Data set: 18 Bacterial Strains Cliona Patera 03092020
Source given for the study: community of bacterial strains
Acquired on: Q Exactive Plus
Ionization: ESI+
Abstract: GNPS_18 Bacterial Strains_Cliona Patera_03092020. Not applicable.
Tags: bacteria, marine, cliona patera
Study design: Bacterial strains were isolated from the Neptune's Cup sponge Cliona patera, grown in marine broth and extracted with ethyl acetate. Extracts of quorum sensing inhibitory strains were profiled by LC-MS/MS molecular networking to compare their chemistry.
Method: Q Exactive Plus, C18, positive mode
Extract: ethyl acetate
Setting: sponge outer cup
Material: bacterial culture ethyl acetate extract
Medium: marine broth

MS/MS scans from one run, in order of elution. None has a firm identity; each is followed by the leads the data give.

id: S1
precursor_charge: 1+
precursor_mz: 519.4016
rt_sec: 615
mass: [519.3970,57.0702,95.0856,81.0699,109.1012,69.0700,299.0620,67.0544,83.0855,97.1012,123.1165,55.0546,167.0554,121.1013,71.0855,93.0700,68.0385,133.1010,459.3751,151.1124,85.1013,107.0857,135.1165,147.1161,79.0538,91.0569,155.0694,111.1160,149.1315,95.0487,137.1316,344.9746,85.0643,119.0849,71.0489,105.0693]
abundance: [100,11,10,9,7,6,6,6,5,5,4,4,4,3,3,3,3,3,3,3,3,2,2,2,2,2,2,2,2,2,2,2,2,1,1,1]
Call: Low-mass fragments fit 151.1124 C10H15O+, 147.1161 C11H15+, 135.1165 C10H15+, 133.1010 C10H13+, 123.1165 C9H15+, 119.0849 C9H11+, 111.1160 C8H15+, 109.1012 C8H13+, 107.0857 C8H11+, 105.0693 C8H9+, 97.1012 C7H13+, 95.0856 C7H11+, 93.0700 C7H9+, 85.1013 C6H13+, 83.0855 C6H11+, 81.0699 C6H9+, 79.0538 C6H7+, 71.0855 C5H11+, 69.0700 C5H9+, 67.0544 C5H7+, 57.0702 C4H9+, 55.0546 C4H7+.

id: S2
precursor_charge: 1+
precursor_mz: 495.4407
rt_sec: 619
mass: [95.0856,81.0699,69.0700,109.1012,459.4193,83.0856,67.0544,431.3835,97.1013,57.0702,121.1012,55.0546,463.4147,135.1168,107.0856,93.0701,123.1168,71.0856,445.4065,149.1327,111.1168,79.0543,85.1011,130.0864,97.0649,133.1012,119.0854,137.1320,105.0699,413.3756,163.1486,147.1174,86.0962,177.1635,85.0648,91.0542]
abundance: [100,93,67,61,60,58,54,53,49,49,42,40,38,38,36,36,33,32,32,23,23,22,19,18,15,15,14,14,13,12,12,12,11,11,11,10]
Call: Neutral losses: CH4O to 463.4147, 2 H2O to 459.4193. Low-mass fragments fit 163.1486 C12H19+, 149.1327 C11H17+, 147.1174 C11H15+, 137.1320 C10H17+, 135.1168 C10H15+, 133.1012 C10H13+, 130.0864 C6H12NO2+, 123.1168 C9H15+, 119.0854 C9H11+, 111.1168 C8H15+, 109.1012 C8H13+, 107.0856 C8H11+, 105.0699 C8H9+, 97.1013 C7H13+, 97.0649 C6H9O+, 95.0856 C7H11+, 93.0701 C7H9+, 91.0542 C7H7+, 86.0962 C5H12N+, 85.1011 C6H13+, 85.0648 C5H9O+, 83.0856 C6H11+, 81.0699 C6H9+, 79.0543 C6H7+, 71.0856 C5H11+, 69.0700 C5H9+, 67.0544 C5H7+, 57.0702 C4H9+, 55.0546 C4H7+.

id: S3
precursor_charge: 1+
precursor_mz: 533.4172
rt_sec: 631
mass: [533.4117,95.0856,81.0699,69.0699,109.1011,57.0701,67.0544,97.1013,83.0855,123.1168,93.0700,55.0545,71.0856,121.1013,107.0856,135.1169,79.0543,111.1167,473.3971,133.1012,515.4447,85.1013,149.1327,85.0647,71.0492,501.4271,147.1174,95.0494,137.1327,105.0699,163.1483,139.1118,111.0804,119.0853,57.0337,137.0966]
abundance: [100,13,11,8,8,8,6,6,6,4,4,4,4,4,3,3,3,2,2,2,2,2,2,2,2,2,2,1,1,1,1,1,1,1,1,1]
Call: Ranked ion formulas (unconfirmed): C28H57N2O7+, score 0.18. Neutral losses: C2H4O2 to 473.3971. Low-mass fragments fit 163.1483 C12H19+, 149.1327 C11H17+, 147.1174 C11H15+, 139.1118 C9H15O+, 137.1327 C10H17+, 137.0966 C9H13O+, 135.1169 C10H15+, 133.1012 C10H13+, 123.1168 C9H15+, 119.0853 C9H11+, 111.1167 C8H15+, 109.1011 C8H13+, 107.0856 C8H11+, 105.0699 C8H9+, 97.1013 C7H13+, 95.0856 C7H11+, 95.0494 C6H7O+, 93.0700 C7H9+, 85.1013 C6H13+, 83.0855 C6H11+, 81.0699 C6H9+, 79.0543 C6H7+, 71.0856 C5H11+, 71.0492 C4H7O+, 69.0699 C5H9+, 67.0544 C5H7+, 57.0701 C4H9+, 57.0337 C3H5O+, 55.0545 C4H7+.

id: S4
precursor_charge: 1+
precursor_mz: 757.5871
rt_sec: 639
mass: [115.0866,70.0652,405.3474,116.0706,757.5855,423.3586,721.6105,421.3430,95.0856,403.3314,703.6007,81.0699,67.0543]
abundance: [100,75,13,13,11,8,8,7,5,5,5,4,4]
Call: Ranked ion formulas (unconfirmed): C42H82N2O7P+, score 0.31. Low-mass fragments fit 116.0706 C5H10NO2+, 115.0866 C5H11N2O+, 95.0856 C7H11+, 70.0652 C4H8N+. Often a marker: 70.0652 (proline immonium); isomers are possible.

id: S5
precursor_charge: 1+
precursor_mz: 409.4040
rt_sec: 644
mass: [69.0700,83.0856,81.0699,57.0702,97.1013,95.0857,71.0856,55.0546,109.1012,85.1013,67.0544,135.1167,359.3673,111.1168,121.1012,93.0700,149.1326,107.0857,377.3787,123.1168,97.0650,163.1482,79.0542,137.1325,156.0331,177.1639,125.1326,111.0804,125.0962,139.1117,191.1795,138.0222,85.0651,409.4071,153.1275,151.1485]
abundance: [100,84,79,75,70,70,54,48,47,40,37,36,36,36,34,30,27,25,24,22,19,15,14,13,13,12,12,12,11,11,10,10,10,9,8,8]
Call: Likely formula C27H52O2 ([M+H]+, ion C27H53O2+).
Fragment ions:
55.0546 C4H7+
57.0702 C4H9+
67.0544 C5H7+
69.0700 C5H9+
71.0856 C5H11+
79.0542 C6H7+
81.0699 C6H9+
83.0856 C6H11+
85.0651 C5H9O+
85.1013 C6H13+
93.0700 C7H9+
95.0857 C7H11+
97.0650 C6H9O+
97.1013 C7H13+
107.0857 C8H11+
109.1012 C8H13+
111.0804 C7H11O+
111.1168 C8H15+
123.1168 C9H15+
125.0962 C8H13O+
125.1326 C9H17+
135.1167 C10H15+
137.1325 C10H17+
139.1117 C9H15O+
149.1326 C11H17+
151.1485 C11H19+
153.1275 C10H17O+
163.1482 C12H19+
177.1639 C13H21+
191.1795 C14H23+
359.3673 C26H47+ (loss of CH6O2)
377.3787 C26H49O+ (loss of CH4O)
409.4071 precursor

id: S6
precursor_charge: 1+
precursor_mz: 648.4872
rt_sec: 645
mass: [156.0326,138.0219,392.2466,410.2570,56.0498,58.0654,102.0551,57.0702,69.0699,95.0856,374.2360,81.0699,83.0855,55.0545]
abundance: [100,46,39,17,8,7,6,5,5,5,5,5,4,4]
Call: Ranked ion formulas (unconfirmed): C35H70NO7S+, score 0.82. Under C35H70NO7S+: peaks explained: 410.2570 C19H40NO6S+, 392.2466 C19H38NO5S+, 374.2360 C19H36NO4S+, 156.0326 C3H10NO4S+, 138.0219 C3H8NO3S+, 102.0551 C4H8NO2+, 95.0856 C7H11+, 83.0855 C6H11+, 81.0699 C6H9+, 69.0699 C5H9+, 58.0654 C3H8N+, 57.0702 C4H9+, 56.0498 C3H6N+, 55.0545 C4H7+.

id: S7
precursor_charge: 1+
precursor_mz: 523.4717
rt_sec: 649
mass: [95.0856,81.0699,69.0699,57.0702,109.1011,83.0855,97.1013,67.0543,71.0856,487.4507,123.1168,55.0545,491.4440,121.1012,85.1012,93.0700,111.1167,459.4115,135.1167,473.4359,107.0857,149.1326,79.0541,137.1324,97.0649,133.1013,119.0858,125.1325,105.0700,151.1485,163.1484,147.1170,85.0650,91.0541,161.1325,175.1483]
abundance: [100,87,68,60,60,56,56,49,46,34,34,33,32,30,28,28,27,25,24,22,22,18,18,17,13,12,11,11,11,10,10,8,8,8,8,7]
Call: Tentative composition C33H63O4+.
Fragment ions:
55.0545 C4H7+
57.0702 C4H9+
67.0543 C5H7+
69.0699 C5H9+
71.0856 C5H11+
79.0541 C6H7+
81.0699 C6H9+
83.0855 C6H11+
85.0650 C5H9O+
85.1012 C6H13+
91.0541 C7H7+
93.0700 C7H9+
95.0856 C7H11+
97.0649 C6H9O+
97.1013 C7H13+
105.0700 C8H9+
107.0857 C8H11+
109.1011 C8H13+
111.1167 C8H15+
119.0858 C9H11+
123.1168 C9H15+
125.1325 C9H17+
133.1013 C10H13+
135.1167 C10H15+
137.1324 C10H17+
147.1170 C11H15+
149.1326 C11H17+
151.1485 C11H19+
161.1325 C12H17+
163.1484 C12H19+
175.1483 C13H19+
473.4359 C32H57O2+ (loss of CH6O2)
487.4507 C33H59O2+ (loss of 2 H2O)
491.4440 C32H59O3+ (loss of CH4O)

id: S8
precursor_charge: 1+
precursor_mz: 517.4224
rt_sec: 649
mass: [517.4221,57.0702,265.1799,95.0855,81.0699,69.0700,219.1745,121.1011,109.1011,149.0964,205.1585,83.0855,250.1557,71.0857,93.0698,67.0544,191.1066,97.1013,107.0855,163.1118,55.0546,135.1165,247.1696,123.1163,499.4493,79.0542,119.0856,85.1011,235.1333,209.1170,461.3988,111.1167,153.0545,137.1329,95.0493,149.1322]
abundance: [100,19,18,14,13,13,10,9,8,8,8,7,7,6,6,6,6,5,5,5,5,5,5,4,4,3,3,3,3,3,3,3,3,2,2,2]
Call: Ranked ion formulas (unconfirmed): C28H57N2O6+, score 0.25. Low-mass fragments fit 163.1118 C11H15O+, 149.1322 C11H17+, 149.0964 C10H13O+, 137.1329 C10H17+, 135.1165 C10H15+, 123.1163 C9H15+, 119.0856 C9H11+, 111.1167 C8H15+, 109.1011 C8H13+, 107.0855 C8H11+, 97.1013 C7H13+, 95.0855 C7H11+, 95.0493 C6H7O+, 93.0698 C7H9+, 85.1011 C6H13+, 83.0855 C6H11+, 81.0699 C6H9+, 79.0542 C6H7+, 71.0857 C5H11+, 69.0700 C5H9+, 67.0544 C5H7+, 57.0702 C4H9+, 55.0546 C4H7+.

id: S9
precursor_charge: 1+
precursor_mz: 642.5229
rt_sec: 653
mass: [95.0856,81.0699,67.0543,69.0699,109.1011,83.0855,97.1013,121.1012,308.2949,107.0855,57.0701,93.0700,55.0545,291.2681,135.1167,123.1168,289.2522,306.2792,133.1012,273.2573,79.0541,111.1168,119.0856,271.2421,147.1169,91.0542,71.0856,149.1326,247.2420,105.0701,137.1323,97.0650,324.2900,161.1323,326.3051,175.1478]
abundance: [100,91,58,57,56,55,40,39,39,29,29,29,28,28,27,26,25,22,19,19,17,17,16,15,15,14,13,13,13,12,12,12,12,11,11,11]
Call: Ranked ion formulas (unconfirmed): C37H73NO5P+, score 0.27; C44H68NO2+, score 0.17. Low-mass fragments fit 161.1323 C12H17+, 149.1326 C11H17+, 147.1169 C11H15+, 137.1323 C10H17+, 135.1167 C10H15+, 133.1012 C10H13+, 123.1168 C9H15+, 119.0856 C9H11+, 111.1168 C8H15+, 109.1011 C8H13+, 107.0855 C8H11+, 105.0701 C8H9+, 97.1013 C7H13+, 97.0650 C6H9O+, 95.0856 C7H11+, 93.0700 C7H9+, 91.0542 C7H7+, 83.0855 C6H11+, 81.0699 C6H9+, 79.0541 C6H7+, 71.0856 C5H11+, 69.0699 C5H9+, 67.0543 C5H7+, 57.0701 C4H9+, 55.0545 C4H7+.

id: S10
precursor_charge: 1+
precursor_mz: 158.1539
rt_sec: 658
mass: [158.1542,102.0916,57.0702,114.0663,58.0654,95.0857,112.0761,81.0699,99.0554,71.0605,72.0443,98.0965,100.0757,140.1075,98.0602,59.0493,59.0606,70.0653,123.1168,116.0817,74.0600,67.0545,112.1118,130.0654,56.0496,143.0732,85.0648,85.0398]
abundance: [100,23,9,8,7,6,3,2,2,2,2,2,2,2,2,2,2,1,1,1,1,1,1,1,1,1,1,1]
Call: Likely formula C9H19NO ([M+H]+, ion C9H20NO+).
Fragment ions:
56.0496 C3H6N+
57.0702 C4H9+
58.0654 C3H8N+
59.0493 C3H7O+ (loss of C6H13N)
67.0545 C5H7+ (loss of C4H13NO)
70.0653 C4H8N+ (loss of C5H12O)
72.0443 C3H6NO+ (loss of C6H14)
74.0600 C3H8NO+ (loss of C6H12)
81.0699 C6H9+ (loss of C3H11NO)
85.0648 C5H9O+ (loss of C4H11N)
95.0857 C7H11+ (loss of C2H9NO)
98.0965 C6H12N+ (loss of C3H8O)
100.0757 C5H10NO+ (loss of C4H10)
102.0916 C5H12NO+ (loss of C4H8)
112.1118 C7H14N+ (loss of C2H6O)
123.1168 C9H15+ (loss of H2O + NH3)
158.1542 precursor

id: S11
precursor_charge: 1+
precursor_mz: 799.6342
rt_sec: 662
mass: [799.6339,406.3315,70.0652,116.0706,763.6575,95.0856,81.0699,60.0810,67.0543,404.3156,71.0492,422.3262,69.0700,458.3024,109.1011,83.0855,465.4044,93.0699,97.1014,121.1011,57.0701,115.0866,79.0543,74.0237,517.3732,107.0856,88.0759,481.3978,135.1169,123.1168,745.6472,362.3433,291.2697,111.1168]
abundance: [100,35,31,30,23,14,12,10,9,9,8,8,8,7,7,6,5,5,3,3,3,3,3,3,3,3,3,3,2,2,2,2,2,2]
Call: Neutral losses: HCl to 763.6575. Low-mass fragments fit 135.1169 C10H15+, 123.1168 C9H15+, 116.0706 C5H10NO2+, 115.0866 C5H11N2O+, 109.1011 C8H13+, 107.0856 C8H11+, 97.1014 C7H13+, 95.0856 C7H11+, 93.0699 C7H9+, 88.0759 C4H10NO+, 83.0855 C6H11+, 81.0699 C6H9+, 79.0543 C6H7+, 74.0237 C2H4NO2+, 71.0492 C4H7O+, 70.0652 C4H8N+, 69.0700 C5H9+, 67.0543 C5H7+, 60.0810 C3H10N+, 57.0701 C4H9+. Often a marker: 70.0652 (proline immonium); isomers are possible.

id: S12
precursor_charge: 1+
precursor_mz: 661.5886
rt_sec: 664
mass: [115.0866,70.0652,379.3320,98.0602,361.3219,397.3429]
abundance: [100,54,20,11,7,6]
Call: Likely formula C41H76N2O4 ([M+H]+, ion C41H77N2O4+).
Fragment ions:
70.0652 C4H8N+
98.0602 C5H8NO+
115.0866 C5H11N2O+
361.3219 C23H41N2O+
379.3320 C23H43N2O2+
397.3429 C23H45N2O3+
Possible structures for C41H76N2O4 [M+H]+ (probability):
CCCCCCCCC=CCCCCCCCC(=O)OC(CCCCCCCCCCCCCCC)CC(=O)NC1CCCNC1=O (in silico) (12%)
none of these (88%)

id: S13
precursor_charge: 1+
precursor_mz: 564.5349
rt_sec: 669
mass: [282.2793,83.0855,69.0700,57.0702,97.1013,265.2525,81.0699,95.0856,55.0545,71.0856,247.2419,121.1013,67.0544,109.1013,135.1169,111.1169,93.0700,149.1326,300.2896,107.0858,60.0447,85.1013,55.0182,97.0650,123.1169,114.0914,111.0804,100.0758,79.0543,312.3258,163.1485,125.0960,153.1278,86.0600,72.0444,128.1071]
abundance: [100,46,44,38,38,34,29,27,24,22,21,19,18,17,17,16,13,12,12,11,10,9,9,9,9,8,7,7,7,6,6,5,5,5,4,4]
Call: Likely formula C36H69NO3 ([M+H]+, ion C36H70NO3+).
Fragment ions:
55.0182 C3H3O+
55.0545 C4H7+
57.0702 C4H9+
60.0447 C2H6NO+
67.0544 C5H7+
69.0700 C5H9+
71.0856 C5H11+
72.0444 C3H6NO+
79.0543 C6H7+
81.0699 C6H9+
83.0855 C6H11+
85.1013 C6H13+
86.0600 C4H8NO+
93.0700 C7H9+
95.0856 C7H11+
97.0650 C6H9O+
97.1013 C7H13+
100.0758 C5H10NO+
107.0858 C8H11+
109.1013 C8H13+
111.0804 C7H11O+
111.1169 C8H15+
114.0914 C6H12NO+
123.1169 C9H15+
125.0960 C8H13O+
128.1071 C7H14NO+
135.1169 C10H15+
149.1326 C11H17+
153.1278 C10H17O+
163.1485 C12H19+
247.2419 C18H31+
265.2525 C18H33O+
282.2793 C18H36NO+
300.2896 C18H38NO2+
312.3258 C20H42NO+

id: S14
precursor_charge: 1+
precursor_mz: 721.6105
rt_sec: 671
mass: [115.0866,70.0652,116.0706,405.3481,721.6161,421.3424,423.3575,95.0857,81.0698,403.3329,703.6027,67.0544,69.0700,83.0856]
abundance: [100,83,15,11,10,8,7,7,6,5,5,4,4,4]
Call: Likely formula C43H80N2O6 ([M+H]+, ion C43H81N2O6+).
Fragment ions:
67.0544 C5H7+
69.0700 C5H9+
70.0652 C4H8N+
81.0698 C6H9+
83.0856 C6H11+
95.0857 C7H11+
115.0866 C5H11N2O+
116.0706 C5H10NO2+
403.3329 C25H43N2O2+
405.3481 C25H45N2O2+
421.3424 C25H45N2O3+
423.3575 C25H47N2O3+
721.6161 precursor

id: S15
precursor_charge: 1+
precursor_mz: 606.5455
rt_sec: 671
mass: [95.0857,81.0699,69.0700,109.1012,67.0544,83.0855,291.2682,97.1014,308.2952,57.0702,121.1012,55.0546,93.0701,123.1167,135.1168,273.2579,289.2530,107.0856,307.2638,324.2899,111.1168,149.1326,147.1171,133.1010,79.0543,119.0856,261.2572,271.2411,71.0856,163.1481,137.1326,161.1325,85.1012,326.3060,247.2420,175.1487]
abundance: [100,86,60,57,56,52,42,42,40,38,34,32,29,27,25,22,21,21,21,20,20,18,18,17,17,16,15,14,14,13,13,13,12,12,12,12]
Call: Ranked ion formulas (unconfirmed): C38H72NO4+, score 0.89. The first would be C38H68O4 as [M+NH4]+. Under C38H72NO4+: assigned ions: 326.3060 C20H40NO2+, 324.2899 C20H38NO2+, 308.2952 C20H38NO+, 307.2638 C20H35O2+, 291.2682 C20H35O+, 289.2530 C20H33O+, 273.2579 C20H33+, 271.2411 C20H31+, 261.2572 C19H33+, 247.2420 C18H31+, 175.1487 C13H19+, 163.1481 C12H19+, 161.1325 C12H17+, 149.1326 C11H17+, 147.1171 C11H15+, 137.1326 C10H17+, 135.1168 C10H15+, 133.1010 C10H13+, 123.1167 C9H15+, 119.0856 C9H11+, 111.1168 C8H15+, 109.1012 C8H13+, 107.0856 C8H11+, 97.1014 C7H13+, 95.0857 C7H11+, 93.0701 C7H9+, 85.1012 C6H13+, 83.0855 C6H11+, 81.0699 C6H9+, 79.0543 C6H7+, 71.0856 C5H11+, 69.0700 C5H9+, 67.0544 C5H7+, 57.0702 C4H9+, 55.0546 C4H7+.

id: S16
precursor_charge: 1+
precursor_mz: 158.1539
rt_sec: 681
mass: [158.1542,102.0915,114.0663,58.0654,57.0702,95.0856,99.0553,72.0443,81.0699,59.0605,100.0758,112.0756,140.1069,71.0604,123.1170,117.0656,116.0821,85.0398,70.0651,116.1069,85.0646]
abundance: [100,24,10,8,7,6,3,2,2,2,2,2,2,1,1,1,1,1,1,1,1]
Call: Likely formula C9H19NO ([M+H]+, ion C9H20NO+).
Fragment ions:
57.0702 C4H9+
58.0654 C3H8N+
70.0651 C4H8N+ (loss of C5H12O)
72.0443 C3H6NO+ (loss of C6H14)
81.0699 C6H9+ (loss of C3H11NO)
85.0646 C5H9O+ (loss of C4H11N)
95.0856 C7H11+ (loss of C2H9NO)
100.0758 C5H10NO+ (loss of C4H10)
102.0915 C5H12NO+ (loss of C4H8)
116.1069 C6H14NO+ (loss of C3H6)
123.1170 C9H15+ (loss of H2O + NH3)
158.1542 precursor
